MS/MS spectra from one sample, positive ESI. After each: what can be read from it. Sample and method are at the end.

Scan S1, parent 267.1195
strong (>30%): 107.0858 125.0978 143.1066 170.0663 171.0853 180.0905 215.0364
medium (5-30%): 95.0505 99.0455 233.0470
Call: Fragments with one fitting formula: 143.1066 C8H15O2+, 107.0858 C8H11+. It comes off at 61 s.

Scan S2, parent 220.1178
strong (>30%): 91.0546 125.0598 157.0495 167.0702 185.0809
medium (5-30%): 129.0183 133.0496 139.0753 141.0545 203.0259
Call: The ion is C9H18NO5+. A better scan would help confirm this. It comes off at 55 s.
Peaks: 185.0809: C9H13O4+ (loss of H2O + NH3); 167.0702: C9H11O3+ (loss of 2 H2O + NH3); 157.0495: C7H9O4+ (loss of C2H9NO); 141.0545: C7H9O3+ (loss of C2H9NO2); 139.0753: C8H11O2+ (loss of CH7NO3); 133.0496: C5H9O4+ (loss of C4H9NO); 125.0598: C7H9O2+ (loss of C2H9NO3); 91.0546: C7H7+

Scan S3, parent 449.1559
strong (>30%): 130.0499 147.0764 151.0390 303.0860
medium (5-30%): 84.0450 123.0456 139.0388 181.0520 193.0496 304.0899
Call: Likely formula C21H24N2O9 ([M+H]+, ion C21H25N2O9+). It comes off at 69 s.
Possible structures for C21H24N2O9 [M+H]+ (probability): NC(=O)CCC(NCc1c(O)cc(O)c2c1OC(c1ccc(O)c(O)c1)C(O)C2)C(=O)O (in silico), p=15%; something else, p=85%
Peaks: 303.0860: C16H15O6+; 193.0496: C10H9O4+; 151.0390: C8H7O3+; 147.0764: C5H11N2O3+; 139.0388: C7H7O3+; 130.0499: C5H8NO3+; 84.0450: C4H6NO+

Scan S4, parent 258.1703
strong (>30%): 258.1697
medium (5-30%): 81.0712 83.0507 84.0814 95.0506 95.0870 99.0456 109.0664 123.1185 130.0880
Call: Best ion formula, uncertain: C13H24NO4+. A better scan would help confirm this. It comes off at 52 s.

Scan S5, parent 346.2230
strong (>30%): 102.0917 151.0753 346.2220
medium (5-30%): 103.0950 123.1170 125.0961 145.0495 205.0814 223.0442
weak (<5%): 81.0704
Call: Best ion formula, uncertain: C17H32NO6+. A better scan would help confirm this. It comes off at 59 s.
Possible structures for C17H31NO6 [M+H]+ (probability): CC1(C)CC(OC(=O)CCC(=O)OCCO)CC(C)(C)N1CCO (in silico), p=10%; CC1(C)CC(OCCOC(=O)CCC(=O)O)CC(C)(C)N1CCO (in silico), p=3%; something else, p=87%
Peaks: 346.2220: C17H32NO6+ (precursor); 151.0753: C9H11O2+; 145.0495: C6H9O4+; 125.0961: C8H13O+; 123.1170: C9H15+; 102.0917: C5H12NO+; 81.0704: C6H9+

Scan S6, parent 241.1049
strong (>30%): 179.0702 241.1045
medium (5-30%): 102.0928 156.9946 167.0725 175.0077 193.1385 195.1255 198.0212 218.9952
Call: Best ion formula, uncertain: C10H18NaO5+. May be an in-source fragment. It comes off at 53 s.

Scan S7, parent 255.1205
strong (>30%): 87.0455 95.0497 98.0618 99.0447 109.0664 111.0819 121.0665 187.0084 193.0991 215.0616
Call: Fragments with one fitting formula: 99.0447 C5H7O2+. It comes off at 50 s.

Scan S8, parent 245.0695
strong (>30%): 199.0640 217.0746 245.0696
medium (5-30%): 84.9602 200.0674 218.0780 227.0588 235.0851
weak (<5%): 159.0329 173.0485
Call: Likely metal adduct ion. It comes off at 58 s.

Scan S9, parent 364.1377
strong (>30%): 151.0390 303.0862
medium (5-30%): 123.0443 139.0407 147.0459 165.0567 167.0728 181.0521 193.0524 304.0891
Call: Best ion formula, uncertain: C18H22NO7+. It comes off at 63 s.
Peaks: 303.0862: C16H15O6+ (loss of C2H7NO); 181.0521: C12H7NO+•; 167.0728: C12H9N+•; 151.0390: C8H7O3+; 123.0443: C7H7O2+

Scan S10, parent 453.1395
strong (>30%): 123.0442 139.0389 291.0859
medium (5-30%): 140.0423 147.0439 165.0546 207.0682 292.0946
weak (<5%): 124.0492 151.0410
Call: [M+H]+ of C21H24O11; a weak lead is Catechin 7-O-glucopyranoside, OCC1OC(Oc2cc(O)c3c(c2)OC(c2ccc(O)c(O)c2)C(O)C3)C(O)C(O)C1O or something close to it. Likely class: Flavonoids. It comes off at 52 s.
Possible structures for C21H24O11 [M+H]+ (probability): Catechin 7-O-glucopyranoside, OCC1OC(Oc2cc(O)c3c(c2)OC(c2ccc(O)c(O)c2)C(O)C3)C(O)C(O)C1O, p=50%; Catechin-5-O-glucoside, OCC1OC(Oc2cc(O)cc3c2CC(O)C(c2ccc(O)c(O)c2)O3)C(O)C(O)C1O, p=17%; Catechin 4'-O-glucopyranoside, OCC1OC(Oc2ccc(C3Oc4cc(O)cc(O)c4CC3O)cc2O)C(O)C(O)C1O, p=7%; Catechin 3'-glucoside, OCC1OC(Oc2cc(C3Oc4cc(O)cc(O)c4CC3O)ccc2O)C(O)C(O)C1O, p=5%; something else, p=21%
Peaks: 291.0859: C15H15O6+; 165.0546: C9H9O3+; 147.0439: C9H7O2+; 139.0389: C7H7O3+; 123.0442: C7H7O2+

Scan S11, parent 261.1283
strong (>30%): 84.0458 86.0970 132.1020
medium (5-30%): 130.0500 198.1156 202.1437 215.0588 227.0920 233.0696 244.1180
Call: Fragments with one fitting formula: 132.1020 C6H14NO2+, 130.0500 C5H8NO3+, 86.0970 C5H12N+. It comes off at 71 s.

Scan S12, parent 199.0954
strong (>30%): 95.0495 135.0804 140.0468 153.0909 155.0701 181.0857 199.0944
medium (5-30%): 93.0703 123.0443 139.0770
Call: Likely formula C10H14O4 ([M+H]+, ion C10H15O4+). A better scan would help confirm this. It comes off at 70 s.
Peaks: 199.0944: C10H15O4+ (precursor); 181.0857: C10H13O3+ (loss of H2O); 155.0701: C8H11O3+ (loss of C2H4O); 153.0909: C9H13O2+ (loss of CH2O2); 140.0468: C7H8O3+•; 135.0804: C9H11O+ (loss of CH2O2 + H2O); 123.0443: C7H7O2+ (loss of C3H8O2); 95.0495: C6H7O+; 93.0703: C7H9+

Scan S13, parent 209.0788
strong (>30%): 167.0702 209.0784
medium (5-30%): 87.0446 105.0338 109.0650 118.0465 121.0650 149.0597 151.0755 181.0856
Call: Likely formula C9H14O4 ([M+Na]+, ion C9H14NaO4+). This ion alone may not settle the call. It comes off at 55 s.
Peaks: 209.0784: C9H14NaO4+ (precursor); 167.0702: C9H11O3+ (loss of H3NaO); 151.0755: C9H11O2+ (loss of H3NaO2); 149.0597: C9H9O2+ (loss of H5NaO2); 121.0650: C8H9O+ (loss of CH5NaO3); 109.0650: C7H9O+; 105.0338: C7H5O+; 87.0446: C4H7O2+

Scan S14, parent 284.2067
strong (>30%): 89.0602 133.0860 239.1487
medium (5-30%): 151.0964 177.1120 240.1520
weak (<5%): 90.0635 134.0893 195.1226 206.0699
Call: [M+NH4]+ of C12H26O6; best candidate, uncertain: 3,6,9,12,15-Pentaoxaheptadecan-1-ol, CCOCCOCCOCCOCCOCCO. Likely class: Organooxygen compounds. It comes off at 58 s.
Possible structures for C12H26O6 [M+NH4]+ (probability): 3,6,9,12,15-Pentaoxaheptadecan-1-ol, CCOCCOCCOCCOCCOCCO, p=55%; something else, p=45%
Peaks: 239.1487: C10H23O6+ (loss of C2H7N); 151.0964: C6H15O4+; 133.0860: C6H13O3+; 89.0602: C4H9O2+

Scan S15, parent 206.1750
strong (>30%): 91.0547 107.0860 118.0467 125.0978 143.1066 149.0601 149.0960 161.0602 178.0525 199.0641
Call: Likely formula C10H20O3 ([M+NH4]+, ion C10H24NO3+). Much of the strong signal is not assigned to this ion. It comes off at 57 s.

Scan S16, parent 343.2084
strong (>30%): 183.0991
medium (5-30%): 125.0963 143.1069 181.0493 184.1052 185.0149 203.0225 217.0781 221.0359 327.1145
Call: Best ion formula, uncertain: C16H32NaO6+. It comes off at 61 s.
Peaks: 183.0991: C8H16NaO3+; 143.1069: C8H15O2+; 125.0963: C8H13O+

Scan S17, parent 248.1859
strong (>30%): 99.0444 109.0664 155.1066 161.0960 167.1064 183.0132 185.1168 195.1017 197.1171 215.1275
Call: Likely formula C12H22O4 ([M+NH4]+, ion C12H26NO4+). Much of the strong signal is not assigned to this ion. It comes off at 54 s.

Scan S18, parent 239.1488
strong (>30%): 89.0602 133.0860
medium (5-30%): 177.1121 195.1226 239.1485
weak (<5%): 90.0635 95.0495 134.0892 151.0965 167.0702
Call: [M+H]+ of C10H22O6, probably pentaethylene glycol, OCCOCCOCCOCCOCCO. Likely class: Organooxygen compounds. It comes off at 54 s.
Possible structures for C10H22O6 [M+H]+ (probability): pentaethylene glycol, OCCOCCOCCOCCOCCO, p=78%; something else, p=22%
Peaks: 239.1485: C10H23O6+ (precursor); 195.1226: C8H19O5+ (loss of C2H4O); 177.1121: C8H17O4+ (loss of C2H6O2); 133.0860: C6H13O3+; 89.0602: C4H9O2+

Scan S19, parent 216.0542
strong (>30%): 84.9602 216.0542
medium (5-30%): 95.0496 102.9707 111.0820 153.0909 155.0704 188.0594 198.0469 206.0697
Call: Losses from the precursor: CO to 188.0594. Fragments with one fitting formula: 155.0704 C8H11O3+, 95.0496 C6H7O+. It comes off at 66 s.

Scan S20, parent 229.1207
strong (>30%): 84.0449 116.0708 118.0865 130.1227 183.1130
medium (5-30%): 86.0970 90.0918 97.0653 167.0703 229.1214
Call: Fragments with one fitting formula: 97.0653 C6H9O+, 90.0918 C4H12NO+, 86.0970 C5H12N+, 84.0449 C4H6NO+. It comes off at 61 s.

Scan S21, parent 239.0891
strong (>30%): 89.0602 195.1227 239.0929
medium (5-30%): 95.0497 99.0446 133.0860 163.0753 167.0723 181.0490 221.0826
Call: Fragments with one fitting formula: 133.0860 C6H13O3+, 99.0446 C5H7O2+, 95.0497 C6H7O+, 89.0602 C4H9O2+. It comes off at 49 s.

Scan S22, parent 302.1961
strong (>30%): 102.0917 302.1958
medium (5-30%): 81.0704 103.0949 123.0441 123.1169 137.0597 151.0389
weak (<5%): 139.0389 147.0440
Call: [M+H]+ of C15H27NO5, probably CC1(C)CC(OC(=O)CCC(=O)O)CC(C)(C)N1CCO. It comes off at 57 s.
Possible structures for C15H27NO5 [M+H]+ (probability): CC1(C)CC(OC(=O)CCC(=O)O)CC(C)(C)N1CCO, p=71%; something else, p=29%
Peaks: 302.1958: C15H28NO5+ (precursor); 151.0389: C8H7O3+; 147.0440: C9H7O2+; 139.0389: C7H7O3+; 137.0597: C8H9O2+; 123.1169: C9H15+; 123.0441: C7H7O2+; 102.0917: C5H12NO+; 81.0704: C6H9+

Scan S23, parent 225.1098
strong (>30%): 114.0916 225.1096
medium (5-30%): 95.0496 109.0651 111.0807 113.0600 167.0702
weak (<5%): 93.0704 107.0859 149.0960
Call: Best ion formula, uncertain: C10H18NaO4+. Much of the strong signal is not assigned to this ion. It comes off at 62 s.

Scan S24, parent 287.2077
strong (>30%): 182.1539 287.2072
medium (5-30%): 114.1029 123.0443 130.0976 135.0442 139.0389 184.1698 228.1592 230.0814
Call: Best ion formula, uncertain: C13H27N4O3+. It comes off at 68 s.
Peaks: 287.2072: C13H27N4O3+ (precursor); 228.1592: C12H22NO3+ (loss of CH5N3); 184.1698: C11H22NO+; 182.1539: C11H20NO+; 139.0389: C7H7O3+; 135.0442: C8H7O2+; 130.0976: C5H12N3O+; 123.0443: C7H7O2+; 114.1029: C5H12N3+

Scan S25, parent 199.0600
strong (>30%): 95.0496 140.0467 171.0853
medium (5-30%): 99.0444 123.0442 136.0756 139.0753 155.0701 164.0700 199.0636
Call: [M+H]+ of C9H10O5; a weak lead is Syringic acid, COc1cc(C(=O)O)cc(OC)c1O or something close to it. Likely class: Benzene and substituted derivatives. It comes off at 58 s.
Possible structures for C9H10O5 [M+H]+ (probability): Syringic acid, COc1cc(C(=O)O)cc(OC)c1O, p=25%; 3-Hydroxy-4,5-dimethoxybenzoic acid, COc1cc(C(=O)O)cc(O)c1OC, p=16%; something else, p=59%
Peaks: 155.0701: C8H11O3+ (loss of CO2); 140.0467: C7H8O3+•; 123.0442: C7H7O2+ (loss of C2H4O3); 99.0444: C5H7O2+; 95.0496: C6H7O+

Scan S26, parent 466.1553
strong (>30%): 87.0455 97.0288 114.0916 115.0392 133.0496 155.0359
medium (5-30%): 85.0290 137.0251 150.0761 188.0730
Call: Fragments with one fitting formula: 115.0392 C5H7O3+, 114.0916 C6H12NO+, 97.0288 C5H5O2+, 85.0290 C4H5O2+. It comes off at 69 s.

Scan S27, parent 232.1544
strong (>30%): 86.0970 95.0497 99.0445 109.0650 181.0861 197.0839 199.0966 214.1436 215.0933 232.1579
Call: Losses from the precursor: H2O to 214.1436, C6H10O4 to 86.0970. Ranked ion formulas (unconfirmed): C11H22NO4+, score 0.85. Top candidate: [M+H]+ of C11H21NO4. Assuming C11H22NO4+: peaks explained: 214.1436 C11H20NO3+, 109.0650 C7H9O+, 99.0445 C5H7O2+, 95.0497 C6H7O+, 86.0970 C5H12N+. It comes off at 53 s.

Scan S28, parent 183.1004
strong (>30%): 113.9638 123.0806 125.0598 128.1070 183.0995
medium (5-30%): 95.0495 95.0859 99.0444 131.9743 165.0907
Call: Losses from the precursor: H2O to 165.0907. Fragments with one fitting formula: 125.0598 C7H9O2+, 99.0444 C5H7O2+, 95.0859 C7H11+, 95.0495 C6H7O+. It comes off at 68 s.

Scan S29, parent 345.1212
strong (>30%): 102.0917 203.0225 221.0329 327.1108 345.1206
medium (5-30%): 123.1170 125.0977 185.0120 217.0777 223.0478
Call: Losses from the precursor: H2O to 327.1108. Fragments with one fitting formula: 123.1170 C9H15+, 102.0917 C5H12NO+. It comes off at 56 s.

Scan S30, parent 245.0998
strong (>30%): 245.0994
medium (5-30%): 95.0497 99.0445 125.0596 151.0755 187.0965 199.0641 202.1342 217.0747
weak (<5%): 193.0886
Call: Best ion formula, uncertain: C9H18NaO6+. This ion alone may not settle the call. It comes off at 72 s.

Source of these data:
Source given for the study: environmental samples
Instrument: Q-Exactive
Preparation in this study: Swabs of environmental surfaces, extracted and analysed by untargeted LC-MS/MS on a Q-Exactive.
Setting: human habitat
Material: environmental swab
Data set: MS Human Habitat Group 2
MassIVE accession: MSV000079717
